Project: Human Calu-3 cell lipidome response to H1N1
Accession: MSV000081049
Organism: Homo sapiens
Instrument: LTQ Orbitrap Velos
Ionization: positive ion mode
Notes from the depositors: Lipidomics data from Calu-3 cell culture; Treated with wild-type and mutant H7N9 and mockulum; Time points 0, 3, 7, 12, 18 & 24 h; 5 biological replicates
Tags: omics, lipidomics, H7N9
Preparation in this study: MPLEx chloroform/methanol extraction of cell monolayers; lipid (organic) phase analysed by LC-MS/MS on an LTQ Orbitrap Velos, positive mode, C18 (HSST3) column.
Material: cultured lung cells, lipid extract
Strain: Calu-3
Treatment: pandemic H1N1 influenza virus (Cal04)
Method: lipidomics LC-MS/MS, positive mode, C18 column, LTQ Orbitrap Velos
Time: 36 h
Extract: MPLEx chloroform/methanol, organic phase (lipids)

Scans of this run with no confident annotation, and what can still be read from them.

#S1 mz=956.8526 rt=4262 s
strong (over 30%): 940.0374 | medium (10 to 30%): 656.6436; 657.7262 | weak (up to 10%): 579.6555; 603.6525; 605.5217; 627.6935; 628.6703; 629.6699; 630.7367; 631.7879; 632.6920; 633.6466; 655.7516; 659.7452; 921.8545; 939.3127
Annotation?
Best ion formula, uncertain: C61H112NO6+. What was isolated is the M+2 isotope of that ion.

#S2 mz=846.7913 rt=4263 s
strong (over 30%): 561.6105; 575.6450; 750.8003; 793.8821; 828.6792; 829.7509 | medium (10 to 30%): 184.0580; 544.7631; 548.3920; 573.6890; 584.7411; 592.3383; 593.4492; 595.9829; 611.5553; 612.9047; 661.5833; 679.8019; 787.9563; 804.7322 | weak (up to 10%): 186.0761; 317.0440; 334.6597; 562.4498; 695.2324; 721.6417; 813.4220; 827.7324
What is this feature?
Best ion formula, uncertain: C54H104NO5+. Another ion of the same compound would help confirm this.

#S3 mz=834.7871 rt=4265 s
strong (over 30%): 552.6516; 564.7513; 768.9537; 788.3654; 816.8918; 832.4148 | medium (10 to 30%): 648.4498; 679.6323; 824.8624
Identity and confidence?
Best ion formula, uncertain: C53H104NO5+. This scan alone may not settle the call.

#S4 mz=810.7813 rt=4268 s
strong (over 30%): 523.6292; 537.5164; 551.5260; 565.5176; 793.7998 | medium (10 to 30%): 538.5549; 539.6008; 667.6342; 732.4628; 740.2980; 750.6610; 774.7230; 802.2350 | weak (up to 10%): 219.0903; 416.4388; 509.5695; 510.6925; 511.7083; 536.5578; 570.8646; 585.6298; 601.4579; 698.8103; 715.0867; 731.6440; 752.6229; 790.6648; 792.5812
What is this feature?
Best ion formula, uncertain: C51H102NO5+. What was isolated is the M+2 isotope of that ion.

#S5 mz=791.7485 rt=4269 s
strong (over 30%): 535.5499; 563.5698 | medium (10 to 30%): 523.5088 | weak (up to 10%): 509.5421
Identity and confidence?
Best ion formula, uncertain: C51H99O5+. This scan alone may not settle the call.

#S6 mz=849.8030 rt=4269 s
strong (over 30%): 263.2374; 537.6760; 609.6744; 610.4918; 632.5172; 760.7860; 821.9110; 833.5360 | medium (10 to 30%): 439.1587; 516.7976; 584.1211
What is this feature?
Best ion formula, uncertain: C53H105N2O5+. Another ion of the same compound would help confirm this.

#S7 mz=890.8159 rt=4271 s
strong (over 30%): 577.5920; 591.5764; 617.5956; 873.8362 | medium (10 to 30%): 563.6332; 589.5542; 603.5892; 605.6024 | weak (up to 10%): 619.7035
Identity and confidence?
Best ion formula, uncertain: C56H108NO6+. This scan alone may not settle the call.

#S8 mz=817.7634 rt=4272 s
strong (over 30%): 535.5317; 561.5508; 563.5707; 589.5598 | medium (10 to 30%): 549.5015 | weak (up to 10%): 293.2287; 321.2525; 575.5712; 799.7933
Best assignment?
Best ion formula, uncertain: C53H101O5+. This scan alone may not settle the call.

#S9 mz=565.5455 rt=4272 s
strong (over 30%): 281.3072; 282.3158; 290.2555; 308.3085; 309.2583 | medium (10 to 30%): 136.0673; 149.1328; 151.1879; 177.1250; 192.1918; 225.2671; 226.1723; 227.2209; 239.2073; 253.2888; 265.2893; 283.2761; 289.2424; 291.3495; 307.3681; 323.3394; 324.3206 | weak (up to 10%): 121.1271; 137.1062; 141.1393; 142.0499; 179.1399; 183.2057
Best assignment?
By mass alone: 149.1328 C11H17+, 142.0499 C6H8NO3+, 141.1393 C8H17N2+.

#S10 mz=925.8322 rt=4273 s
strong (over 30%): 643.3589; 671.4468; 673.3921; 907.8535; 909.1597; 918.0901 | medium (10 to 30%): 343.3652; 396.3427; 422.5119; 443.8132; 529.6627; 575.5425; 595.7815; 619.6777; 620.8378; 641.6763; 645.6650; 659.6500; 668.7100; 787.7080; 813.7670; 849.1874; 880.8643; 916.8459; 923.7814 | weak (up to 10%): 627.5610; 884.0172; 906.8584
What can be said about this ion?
Best ion formula, uncertain: C59H109N2O5+. Another ion of the same compound would help confirm this.

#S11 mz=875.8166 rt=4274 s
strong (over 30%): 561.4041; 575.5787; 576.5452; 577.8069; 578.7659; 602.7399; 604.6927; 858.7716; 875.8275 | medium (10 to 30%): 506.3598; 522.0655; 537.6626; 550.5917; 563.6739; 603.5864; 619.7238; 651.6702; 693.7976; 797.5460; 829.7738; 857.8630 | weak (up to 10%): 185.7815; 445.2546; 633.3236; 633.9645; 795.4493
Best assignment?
Best ion formula, uncertain: C55H107N2O5+. Another ion of the same compound would help confirm this.

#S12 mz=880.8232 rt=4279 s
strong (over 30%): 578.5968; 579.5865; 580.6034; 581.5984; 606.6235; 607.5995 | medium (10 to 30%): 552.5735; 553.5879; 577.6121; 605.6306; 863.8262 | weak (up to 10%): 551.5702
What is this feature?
Best ion formula, uncertain: C55H108NO6+. What was isolated is the M+2 isotope of that ion.

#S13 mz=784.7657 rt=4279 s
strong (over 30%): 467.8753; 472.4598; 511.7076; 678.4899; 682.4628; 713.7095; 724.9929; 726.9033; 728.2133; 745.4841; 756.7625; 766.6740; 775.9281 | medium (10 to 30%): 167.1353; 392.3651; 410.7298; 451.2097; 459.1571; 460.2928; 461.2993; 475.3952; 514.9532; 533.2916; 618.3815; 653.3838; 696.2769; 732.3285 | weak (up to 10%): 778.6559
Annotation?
Best ion formula, uncertain: C49H100NO5+. What was isolated is the M+2 isotope of that ion.

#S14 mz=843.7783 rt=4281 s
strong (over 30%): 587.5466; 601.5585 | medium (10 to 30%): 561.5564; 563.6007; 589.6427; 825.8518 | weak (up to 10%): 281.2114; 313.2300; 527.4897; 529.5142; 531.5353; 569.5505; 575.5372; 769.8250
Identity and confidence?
Best ion formula, uncertain: C55H103O5+. This scan alone may not settle the call. Some main peaks are unassigned, so the spectrum may be mixed.

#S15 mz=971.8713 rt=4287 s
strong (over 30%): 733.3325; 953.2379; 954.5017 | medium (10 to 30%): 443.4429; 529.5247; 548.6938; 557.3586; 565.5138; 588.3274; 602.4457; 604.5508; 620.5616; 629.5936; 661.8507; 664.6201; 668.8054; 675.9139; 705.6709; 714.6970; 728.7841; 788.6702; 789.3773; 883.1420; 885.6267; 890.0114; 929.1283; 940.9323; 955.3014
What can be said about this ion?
Best ion formula, uncertain: C61H115N2O6+. Another ion of the same compound would help confirm this.
